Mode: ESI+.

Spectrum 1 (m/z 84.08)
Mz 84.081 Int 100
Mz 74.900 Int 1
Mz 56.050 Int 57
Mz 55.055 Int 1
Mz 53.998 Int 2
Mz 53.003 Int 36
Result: Small ions: 56.050 C3H6N+. tR 1261 s.

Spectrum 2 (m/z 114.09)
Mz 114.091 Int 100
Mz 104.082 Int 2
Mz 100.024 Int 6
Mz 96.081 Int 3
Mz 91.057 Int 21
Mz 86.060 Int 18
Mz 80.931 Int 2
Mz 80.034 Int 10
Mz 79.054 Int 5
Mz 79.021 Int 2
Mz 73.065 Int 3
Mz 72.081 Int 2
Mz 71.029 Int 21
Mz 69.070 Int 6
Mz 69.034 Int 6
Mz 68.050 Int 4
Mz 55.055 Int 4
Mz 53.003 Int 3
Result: Small ions: 86.060 C4H8NO+, 69.070 C5H9+, 69.034 C4H5O+, 68.050 C4H6N+, 55.055 C4H7+. tR 1262 s.

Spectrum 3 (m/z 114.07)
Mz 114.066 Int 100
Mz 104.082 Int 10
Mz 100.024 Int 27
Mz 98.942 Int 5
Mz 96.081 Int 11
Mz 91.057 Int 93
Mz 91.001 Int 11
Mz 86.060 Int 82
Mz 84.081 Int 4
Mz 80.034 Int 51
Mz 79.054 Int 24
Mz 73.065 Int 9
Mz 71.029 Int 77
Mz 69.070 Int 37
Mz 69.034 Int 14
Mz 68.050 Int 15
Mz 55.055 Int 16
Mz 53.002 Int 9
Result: Unknown. tR 1262 s.

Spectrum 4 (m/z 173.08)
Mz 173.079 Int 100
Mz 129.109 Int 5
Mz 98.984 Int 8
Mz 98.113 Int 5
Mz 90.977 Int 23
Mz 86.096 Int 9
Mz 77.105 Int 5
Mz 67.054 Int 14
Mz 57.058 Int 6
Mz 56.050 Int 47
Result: Small ions: 67.054 C5H7+, 56.050 C3H6N+. tR 1264 s.

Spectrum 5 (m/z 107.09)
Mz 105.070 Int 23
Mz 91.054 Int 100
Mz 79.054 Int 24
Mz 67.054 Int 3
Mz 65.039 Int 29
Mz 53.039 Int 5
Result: Unknown. tR 1266 s.

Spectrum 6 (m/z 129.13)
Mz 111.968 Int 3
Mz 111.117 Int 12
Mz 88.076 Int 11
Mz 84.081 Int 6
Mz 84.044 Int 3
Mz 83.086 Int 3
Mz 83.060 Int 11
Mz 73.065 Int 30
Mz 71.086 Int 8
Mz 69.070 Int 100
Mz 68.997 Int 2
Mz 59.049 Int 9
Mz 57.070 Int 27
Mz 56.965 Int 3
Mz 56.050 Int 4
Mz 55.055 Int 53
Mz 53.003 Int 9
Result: Unknown. tR 1266 s.

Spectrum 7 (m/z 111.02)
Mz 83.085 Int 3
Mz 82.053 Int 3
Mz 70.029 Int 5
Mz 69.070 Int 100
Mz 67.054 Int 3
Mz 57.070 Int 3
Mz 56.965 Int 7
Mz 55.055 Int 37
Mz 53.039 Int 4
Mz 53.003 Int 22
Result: No annotation. tR 1266 s.

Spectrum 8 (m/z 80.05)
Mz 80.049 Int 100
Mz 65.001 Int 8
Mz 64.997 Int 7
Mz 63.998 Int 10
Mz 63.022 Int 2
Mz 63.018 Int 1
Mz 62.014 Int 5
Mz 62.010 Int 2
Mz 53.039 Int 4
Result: Small ions: 53.039 C4H5+. tR 1267 s.

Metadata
MS platform: Q Exactive
Method: MS/MS fragmentation, positive mode
Material: metabolite standard mixture 3 (sugars, organic acids, phosphates, nucleotides)
Run type: standard
Dataset: Glasgow Polyomics Metabolite Standards (mainly amino acid, sugar, nucleotide, and TCA cycle metabolism) measured with pHILIC and HILIC gradients
Tags: Metabolite Standards, Reference Compounds, Amino acids, Sugars, TCA cycle intermediates, pHILIC
